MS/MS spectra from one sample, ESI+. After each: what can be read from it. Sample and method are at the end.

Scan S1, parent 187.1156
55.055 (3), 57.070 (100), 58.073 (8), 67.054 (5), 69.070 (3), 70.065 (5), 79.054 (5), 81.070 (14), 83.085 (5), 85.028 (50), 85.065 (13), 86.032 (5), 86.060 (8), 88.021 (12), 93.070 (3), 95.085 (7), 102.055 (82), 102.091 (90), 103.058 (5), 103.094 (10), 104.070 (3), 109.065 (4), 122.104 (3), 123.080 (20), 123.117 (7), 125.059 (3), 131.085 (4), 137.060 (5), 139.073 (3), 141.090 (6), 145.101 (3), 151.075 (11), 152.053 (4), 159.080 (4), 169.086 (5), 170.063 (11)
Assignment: The ion is C9H16NO3+. The selected precursor is its M+1 isotope peak. It comes off at 2.1 min.

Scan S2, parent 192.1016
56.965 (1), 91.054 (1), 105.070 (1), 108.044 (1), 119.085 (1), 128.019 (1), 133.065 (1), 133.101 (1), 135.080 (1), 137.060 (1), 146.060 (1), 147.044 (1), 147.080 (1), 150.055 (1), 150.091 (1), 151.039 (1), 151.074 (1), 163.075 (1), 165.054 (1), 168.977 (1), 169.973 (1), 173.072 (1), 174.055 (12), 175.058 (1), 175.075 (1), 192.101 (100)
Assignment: The ion is C11H14NO2+. This scan alone may not settle the call. It comes off at 2.2 min.

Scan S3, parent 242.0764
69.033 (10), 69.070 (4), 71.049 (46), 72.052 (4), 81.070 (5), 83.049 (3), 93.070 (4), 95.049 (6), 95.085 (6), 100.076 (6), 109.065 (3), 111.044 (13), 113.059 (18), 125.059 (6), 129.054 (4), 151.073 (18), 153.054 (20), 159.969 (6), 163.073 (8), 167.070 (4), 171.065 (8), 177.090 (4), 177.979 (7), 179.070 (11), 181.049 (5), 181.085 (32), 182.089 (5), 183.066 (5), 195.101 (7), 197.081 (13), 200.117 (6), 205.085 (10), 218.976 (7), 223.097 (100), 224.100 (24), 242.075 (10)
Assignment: Small ions: 113.059 C6H9O2+, 111.044 C6H7O2+, 100.076 C5H10NO+, 71.049 C4H7O+, 69.033 C4H5O+. It comes off at 2.2 min.

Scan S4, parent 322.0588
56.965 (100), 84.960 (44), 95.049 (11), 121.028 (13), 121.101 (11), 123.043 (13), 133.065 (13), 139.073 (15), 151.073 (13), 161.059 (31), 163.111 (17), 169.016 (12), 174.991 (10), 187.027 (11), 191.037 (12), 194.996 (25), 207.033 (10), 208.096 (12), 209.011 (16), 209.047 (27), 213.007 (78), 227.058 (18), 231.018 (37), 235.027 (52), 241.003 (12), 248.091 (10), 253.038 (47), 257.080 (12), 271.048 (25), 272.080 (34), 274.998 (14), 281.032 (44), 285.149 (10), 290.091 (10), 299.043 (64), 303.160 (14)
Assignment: Likely calcium adduct ion: CaC13H16NO6+. It comes off at 2.3 min.

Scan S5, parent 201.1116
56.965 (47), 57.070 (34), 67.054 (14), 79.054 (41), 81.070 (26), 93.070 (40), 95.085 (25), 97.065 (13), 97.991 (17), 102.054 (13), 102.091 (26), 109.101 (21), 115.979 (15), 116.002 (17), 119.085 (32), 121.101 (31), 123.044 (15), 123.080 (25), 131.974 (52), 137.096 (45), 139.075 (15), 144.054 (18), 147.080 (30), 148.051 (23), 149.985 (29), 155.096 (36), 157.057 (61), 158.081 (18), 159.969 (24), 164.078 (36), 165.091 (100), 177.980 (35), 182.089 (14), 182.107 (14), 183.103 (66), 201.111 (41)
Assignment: Ion C10H17O4+, likely [M+H]+ of C10H16O4; structure open. It comes off at 2.2 min.

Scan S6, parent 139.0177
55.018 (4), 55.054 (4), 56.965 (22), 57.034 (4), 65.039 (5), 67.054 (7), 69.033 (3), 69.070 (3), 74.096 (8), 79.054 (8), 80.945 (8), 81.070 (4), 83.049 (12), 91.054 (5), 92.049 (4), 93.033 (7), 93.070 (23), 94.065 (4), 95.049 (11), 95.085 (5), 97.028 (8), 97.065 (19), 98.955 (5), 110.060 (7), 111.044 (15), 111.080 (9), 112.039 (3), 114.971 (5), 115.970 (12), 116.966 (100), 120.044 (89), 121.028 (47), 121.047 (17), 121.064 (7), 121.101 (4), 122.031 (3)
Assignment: Small ions: 65.039 C5H5+. It comes off at 2.2 min.

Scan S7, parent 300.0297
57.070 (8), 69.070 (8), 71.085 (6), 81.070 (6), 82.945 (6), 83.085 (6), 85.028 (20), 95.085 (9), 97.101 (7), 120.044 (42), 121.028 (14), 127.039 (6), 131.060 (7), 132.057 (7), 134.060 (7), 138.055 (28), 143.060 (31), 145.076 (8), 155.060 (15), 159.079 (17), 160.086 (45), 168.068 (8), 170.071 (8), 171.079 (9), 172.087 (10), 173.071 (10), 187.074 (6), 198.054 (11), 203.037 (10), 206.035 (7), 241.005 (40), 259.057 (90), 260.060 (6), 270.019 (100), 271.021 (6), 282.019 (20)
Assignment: Losses from the precursor: H2O to 282.019, CH2O to 270.019. Small ions: 160.086 C9H10N3+, 145.076 C9H9N2+, 143.060 C9H7N2+, 138.055 C7H8NO2+, 131.060 C8H7N2+, 127.039 C6H7O3+, 97.101 C7H13+, 95.085 C7H11+, 85.028 C4H5O2+, 83.085 C6H11+, 81.070 C6H9+, 71.085 C5H11+, 69.070 C5H9+, 57.070 C4H9+. It comes off at 2.1 min.

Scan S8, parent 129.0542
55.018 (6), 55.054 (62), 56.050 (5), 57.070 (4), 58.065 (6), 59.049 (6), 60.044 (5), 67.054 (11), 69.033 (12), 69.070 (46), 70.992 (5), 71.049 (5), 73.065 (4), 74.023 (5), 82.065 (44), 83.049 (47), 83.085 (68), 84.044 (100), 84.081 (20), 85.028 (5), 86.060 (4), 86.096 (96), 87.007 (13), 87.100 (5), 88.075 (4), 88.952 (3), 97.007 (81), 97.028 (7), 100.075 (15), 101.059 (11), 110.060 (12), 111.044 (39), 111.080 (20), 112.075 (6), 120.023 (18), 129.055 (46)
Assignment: Losses from the precursor: H2O to 111.044, C3H6 to 87.007, CH2O2 to 83.049, C2H2O3 to 55.054. Small ions: 111.044 C6H7O2+, 101.059 C5H9O2+, 97.028 C5H5O2+, 87.007 C3H3O3+, 84.044 C4H6NO+, 83.049 C5H7O+, 74.023 C2H4NO2+, 71.049 C4H7O+, 69.070 C5H9+, 69.033 C4H5O+, 67.054 C5H7+, 59.049 C3H7O+, 55.054 C4H7+, 55.018 C3H3O+. It comes off at 2.2 min.

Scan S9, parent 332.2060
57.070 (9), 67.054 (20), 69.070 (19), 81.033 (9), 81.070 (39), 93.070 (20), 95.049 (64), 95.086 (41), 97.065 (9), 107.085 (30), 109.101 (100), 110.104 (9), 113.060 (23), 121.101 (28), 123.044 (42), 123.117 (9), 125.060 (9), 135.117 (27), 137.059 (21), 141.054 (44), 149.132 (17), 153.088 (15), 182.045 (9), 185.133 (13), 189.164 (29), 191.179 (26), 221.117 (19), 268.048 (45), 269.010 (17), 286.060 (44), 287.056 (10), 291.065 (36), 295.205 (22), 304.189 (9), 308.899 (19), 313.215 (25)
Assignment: Ion C16H30NO6+, likely [M+NH4]+ of C16H26O6; structure open. It comes off at 2.1 min.
Annotated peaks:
  221.117 C13H17O3+
  191.179 C14H23+
  189.164 C14H21+
  185.133 C14H17+
  182.045 C8H8NO4+
  149.132 C11H17+
  141.054 C7H9O3+
  137.059 C8H9O2+
  135.117 C10H15+
  125.060 C7H9O2+
  123.117 C9H15+
  123.044 C7H7O2+
  121.101 C9H13+
  113.060 C6H9O2+
  109.101 C8H13+
  107.085 C8H11+
  97.065 C6H9O+
  95.086 C7H11+
  95.049 C6H7O+
  93.070 C7H9+
  81.070 C6H9+
  81.033 C5H5O+
  69.070 C5H9+
  67.054 C5H7+
  57.070 C4H9+

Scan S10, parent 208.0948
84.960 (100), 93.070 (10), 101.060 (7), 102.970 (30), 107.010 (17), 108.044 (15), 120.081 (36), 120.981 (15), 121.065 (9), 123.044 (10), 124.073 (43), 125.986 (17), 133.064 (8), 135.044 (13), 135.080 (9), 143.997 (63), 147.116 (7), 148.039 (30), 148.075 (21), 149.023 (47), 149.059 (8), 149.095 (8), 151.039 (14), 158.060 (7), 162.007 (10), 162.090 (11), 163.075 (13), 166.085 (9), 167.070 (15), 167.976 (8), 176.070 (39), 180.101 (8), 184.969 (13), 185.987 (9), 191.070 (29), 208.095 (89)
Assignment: Ion formula probably C9H15NNaO3+. This spectrum alone may not be enough to confirm it. It comes off at 2.1 min.

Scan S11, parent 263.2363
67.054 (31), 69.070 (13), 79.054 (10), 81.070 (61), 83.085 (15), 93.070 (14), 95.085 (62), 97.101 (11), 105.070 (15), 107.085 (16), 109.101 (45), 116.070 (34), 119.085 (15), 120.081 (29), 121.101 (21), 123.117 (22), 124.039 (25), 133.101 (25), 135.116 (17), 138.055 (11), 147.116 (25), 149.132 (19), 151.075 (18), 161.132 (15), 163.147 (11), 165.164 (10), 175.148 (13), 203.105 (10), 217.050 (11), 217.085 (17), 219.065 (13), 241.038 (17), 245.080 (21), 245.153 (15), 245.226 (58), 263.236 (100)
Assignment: Losses from the precursor: H2O to 245.226. Small ions: 165.164 C12H21+, 163.147 C12H19+, 161.132 C12H17+, 149.132 C11H17+, 147.116 C11H15+, 135.116 C10H15+, 133.101 C10H13+, 123.117 C9H15+, 121.101 C9H13+, 119.085 C9H11+, 109.101 C8H13+, 107.085 C8H11+, 105.070 C8H9+, 97.101 C7H13+, 95.085 C7H11+, 93.070 C7H9+, 83.085 C6H11+, 81.070 C6H9+, 79.054 C6H7+, 69.070 C5H9+, 67.054 C5H7+. It comes off at 2.2 min.

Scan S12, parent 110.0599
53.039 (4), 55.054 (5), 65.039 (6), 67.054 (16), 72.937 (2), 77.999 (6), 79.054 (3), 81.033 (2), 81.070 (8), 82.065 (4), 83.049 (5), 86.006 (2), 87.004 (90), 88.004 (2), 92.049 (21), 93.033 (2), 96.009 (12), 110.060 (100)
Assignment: Ion C6H8NO+, likely [M+H]+ of C6H7NO; structure open. It comes off at 2.3 min.

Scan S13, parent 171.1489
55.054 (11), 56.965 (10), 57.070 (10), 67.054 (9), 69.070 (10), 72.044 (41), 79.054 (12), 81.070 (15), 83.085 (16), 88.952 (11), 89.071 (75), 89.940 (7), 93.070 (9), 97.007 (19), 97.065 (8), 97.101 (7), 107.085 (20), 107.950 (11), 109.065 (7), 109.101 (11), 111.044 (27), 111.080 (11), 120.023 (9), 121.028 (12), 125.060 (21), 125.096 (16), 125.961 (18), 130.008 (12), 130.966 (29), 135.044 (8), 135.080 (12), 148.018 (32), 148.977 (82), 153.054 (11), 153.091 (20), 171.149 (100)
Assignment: Ion C9H19N2O+, likely [M+H]+ of C9H18N2O; structure open. It comes off at 2.1 min.

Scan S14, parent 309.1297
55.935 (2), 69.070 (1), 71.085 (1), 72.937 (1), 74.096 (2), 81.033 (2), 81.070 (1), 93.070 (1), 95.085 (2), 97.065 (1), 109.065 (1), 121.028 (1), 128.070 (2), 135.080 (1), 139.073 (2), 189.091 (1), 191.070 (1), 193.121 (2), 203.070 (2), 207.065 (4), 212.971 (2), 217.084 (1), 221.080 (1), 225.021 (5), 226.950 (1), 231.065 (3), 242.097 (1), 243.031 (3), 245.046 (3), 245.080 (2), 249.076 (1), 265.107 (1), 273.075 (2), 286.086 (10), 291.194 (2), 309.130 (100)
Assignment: The ion is C14H22NaO6+. This scan alone may not settle the call. It comes off at 2.2 min.

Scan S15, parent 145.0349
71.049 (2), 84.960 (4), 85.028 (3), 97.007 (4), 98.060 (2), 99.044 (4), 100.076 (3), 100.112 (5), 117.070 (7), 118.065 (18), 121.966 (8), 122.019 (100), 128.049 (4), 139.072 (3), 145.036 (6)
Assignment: No annotation. It comes off at 2.2 min.

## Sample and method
Sample origin: Alternaria
Acquired on: Q Exactive
Sample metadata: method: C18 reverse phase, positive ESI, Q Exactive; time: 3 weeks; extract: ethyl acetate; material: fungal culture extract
Data set: Chemical and Genetic Fungal Diversity
